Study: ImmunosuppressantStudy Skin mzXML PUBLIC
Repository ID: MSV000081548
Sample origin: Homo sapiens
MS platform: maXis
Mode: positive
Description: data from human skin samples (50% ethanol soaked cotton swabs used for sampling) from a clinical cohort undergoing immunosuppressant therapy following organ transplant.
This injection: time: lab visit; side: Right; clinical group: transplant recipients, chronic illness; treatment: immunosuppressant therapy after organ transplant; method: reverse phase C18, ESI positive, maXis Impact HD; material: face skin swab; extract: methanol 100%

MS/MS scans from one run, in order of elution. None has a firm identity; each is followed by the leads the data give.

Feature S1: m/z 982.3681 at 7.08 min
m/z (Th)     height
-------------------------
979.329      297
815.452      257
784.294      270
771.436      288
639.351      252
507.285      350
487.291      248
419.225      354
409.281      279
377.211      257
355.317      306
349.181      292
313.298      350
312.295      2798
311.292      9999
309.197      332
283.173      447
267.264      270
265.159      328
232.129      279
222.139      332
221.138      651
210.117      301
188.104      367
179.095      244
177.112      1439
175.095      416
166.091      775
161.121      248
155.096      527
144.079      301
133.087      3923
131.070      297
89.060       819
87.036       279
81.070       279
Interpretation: Small ions: 89.060 C4H9O2+.

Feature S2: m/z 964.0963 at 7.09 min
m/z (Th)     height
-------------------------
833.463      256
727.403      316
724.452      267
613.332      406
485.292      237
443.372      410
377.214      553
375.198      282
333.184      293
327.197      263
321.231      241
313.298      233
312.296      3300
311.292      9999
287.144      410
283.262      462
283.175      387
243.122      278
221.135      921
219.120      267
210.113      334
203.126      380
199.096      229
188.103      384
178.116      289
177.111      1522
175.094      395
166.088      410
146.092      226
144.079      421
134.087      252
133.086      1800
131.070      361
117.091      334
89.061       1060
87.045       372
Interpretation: Small ions: 89.061 C4H9O2+.

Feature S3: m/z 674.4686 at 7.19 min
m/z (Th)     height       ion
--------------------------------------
377.215      262
312.297      527
311.295      2359
284.266      1628
283.263      9999
221.138      274
177.112      588          C8H17O4+
133.087      763
89.061       520          C4H9O2+
Interpretation: Best ion formula, uncertain: C32H68NO13+. This spectrum alone may not be enough to confirm it. Estimated probability 0.68.
Chance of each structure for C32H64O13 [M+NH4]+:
- CCCCCCCCCC(=O)OCCOCCOCCOCCOCCOCCOCCOCCOCCOCCOCCO 47%
- not listed 53%

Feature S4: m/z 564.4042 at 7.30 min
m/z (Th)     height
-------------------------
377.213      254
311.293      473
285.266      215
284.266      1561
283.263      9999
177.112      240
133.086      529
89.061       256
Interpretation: Formula candidates: C36H54NO4+ (68% of fragment height).

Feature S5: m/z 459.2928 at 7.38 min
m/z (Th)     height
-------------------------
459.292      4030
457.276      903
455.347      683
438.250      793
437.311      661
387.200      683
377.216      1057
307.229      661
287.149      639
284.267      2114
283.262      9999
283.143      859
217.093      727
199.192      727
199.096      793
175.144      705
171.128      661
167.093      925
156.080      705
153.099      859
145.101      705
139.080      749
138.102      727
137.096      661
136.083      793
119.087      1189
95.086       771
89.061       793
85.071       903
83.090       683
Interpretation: Small ions: 156.080 C11H10N+, 145.101 C11H13+, 95.086 C7H11+.

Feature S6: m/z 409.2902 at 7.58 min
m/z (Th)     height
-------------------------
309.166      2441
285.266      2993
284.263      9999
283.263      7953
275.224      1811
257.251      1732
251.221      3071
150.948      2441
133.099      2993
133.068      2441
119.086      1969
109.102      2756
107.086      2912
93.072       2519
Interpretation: Small ions: 119.086 C9H11+, 109.102 C8H13+, 107.086 C8H11+.

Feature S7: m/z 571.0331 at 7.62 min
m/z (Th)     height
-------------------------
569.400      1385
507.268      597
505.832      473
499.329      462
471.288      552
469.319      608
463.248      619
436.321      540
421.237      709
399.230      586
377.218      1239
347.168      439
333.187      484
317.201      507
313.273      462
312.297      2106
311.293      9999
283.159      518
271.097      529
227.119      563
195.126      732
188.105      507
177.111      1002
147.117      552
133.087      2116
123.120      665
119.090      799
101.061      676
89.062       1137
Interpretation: Small ions: 147.117 C11H15+.

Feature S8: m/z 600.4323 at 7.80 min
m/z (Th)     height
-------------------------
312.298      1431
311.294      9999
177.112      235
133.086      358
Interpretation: Formula candidates: C29H62NO11+ (68% of fragment height).

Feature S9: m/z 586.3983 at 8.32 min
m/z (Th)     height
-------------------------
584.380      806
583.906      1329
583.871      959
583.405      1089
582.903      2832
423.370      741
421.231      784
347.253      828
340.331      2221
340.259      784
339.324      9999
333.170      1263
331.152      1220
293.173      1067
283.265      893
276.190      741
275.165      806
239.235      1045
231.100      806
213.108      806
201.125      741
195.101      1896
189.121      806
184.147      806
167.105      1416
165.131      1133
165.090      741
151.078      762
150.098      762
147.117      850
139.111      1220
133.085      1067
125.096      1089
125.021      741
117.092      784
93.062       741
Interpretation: Small ions: 147.117 C11H15+.

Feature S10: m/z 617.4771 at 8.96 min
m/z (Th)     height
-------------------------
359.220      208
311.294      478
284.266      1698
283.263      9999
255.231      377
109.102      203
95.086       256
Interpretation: Formula candidates: C38H65O6+ (71% of fragment height). The first would be C38H64O6 as [M+H]+.

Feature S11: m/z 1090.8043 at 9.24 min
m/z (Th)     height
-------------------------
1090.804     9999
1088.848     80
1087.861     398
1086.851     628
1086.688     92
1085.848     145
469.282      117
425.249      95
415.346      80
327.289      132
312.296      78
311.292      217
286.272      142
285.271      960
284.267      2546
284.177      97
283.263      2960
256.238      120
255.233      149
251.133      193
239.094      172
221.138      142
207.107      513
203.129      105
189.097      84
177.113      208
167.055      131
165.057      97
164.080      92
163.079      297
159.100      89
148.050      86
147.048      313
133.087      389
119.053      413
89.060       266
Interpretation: Small ions: 89.060 C4H9O2+.

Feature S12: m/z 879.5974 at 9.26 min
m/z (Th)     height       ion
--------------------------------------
879.597      5995         precursor
877.623      482
877.337      206
877.120      677
876.616      951
876.550      245
876.184      202
876.110      408
851.575      224
808.813      220
659.466      217
470.317      209
421.240      493          C27H33O4+
378.216      358
377.215      589          C18H33O8+
333.190      486          C16H29O7+
313.303      341
312.298      2800
311.294      8734
285.270      600
285.205      217
284.266      2221
283.263      9999
232.130      220
177.113      284
146.095      202
135.101      220
133.087      334
117.091      245
Interpretation: Best ion formula, uncertain: C48H88KO11+. Another ion of the same compound would help confirm this. Estimated probability 0.51.

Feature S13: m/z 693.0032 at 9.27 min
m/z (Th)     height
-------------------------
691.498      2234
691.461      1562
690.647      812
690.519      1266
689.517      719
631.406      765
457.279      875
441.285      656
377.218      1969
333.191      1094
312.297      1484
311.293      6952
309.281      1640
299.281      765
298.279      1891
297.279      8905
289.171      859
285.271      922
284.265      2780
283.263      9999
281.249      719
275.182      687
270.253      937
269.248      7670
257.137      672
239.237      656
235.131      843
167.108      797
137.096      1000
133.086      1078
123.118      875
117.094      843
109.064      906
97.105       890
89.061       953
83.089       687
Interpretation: Small ions: 167.108 C10H15O2+, 123.118 C9H15+.

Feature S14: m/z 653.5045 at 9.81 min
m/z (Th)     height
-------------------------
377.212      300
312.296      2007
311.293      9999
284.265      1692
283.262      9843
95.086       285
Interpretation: Formula candidates: C35H75O6P2+ (85% of fragment height); C42H70O3P+ (82% of fragment height).

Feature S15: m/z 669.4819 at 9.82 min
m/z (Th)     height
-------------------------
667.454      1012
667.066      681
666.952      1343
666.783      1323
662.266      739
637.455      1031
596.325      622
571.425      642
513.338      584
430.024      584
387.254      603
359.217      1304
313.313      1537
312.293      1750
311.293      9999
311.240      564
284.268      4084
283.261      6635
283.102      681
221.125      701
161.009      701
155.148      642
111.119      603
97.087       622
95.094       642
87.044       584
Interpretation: Losses from the precursor: CH4O to 637.455. Small ions: 87.044 C4H7O2+.

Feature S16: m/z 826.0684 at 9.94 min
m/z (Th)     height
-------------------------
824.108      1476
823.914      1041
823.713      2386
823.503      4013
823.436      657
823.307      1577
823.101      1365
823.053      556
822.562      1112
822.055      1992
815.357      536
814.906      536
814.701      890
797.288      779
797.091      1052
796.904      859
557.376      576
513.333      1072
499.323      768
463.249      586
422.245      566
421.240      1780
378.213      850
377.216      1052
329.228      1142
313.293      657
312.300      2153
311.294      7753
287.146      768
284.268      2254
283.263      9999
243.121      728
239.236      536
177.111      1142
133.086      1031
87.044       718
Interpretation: Small ions: 87.044 C4H7O2+.
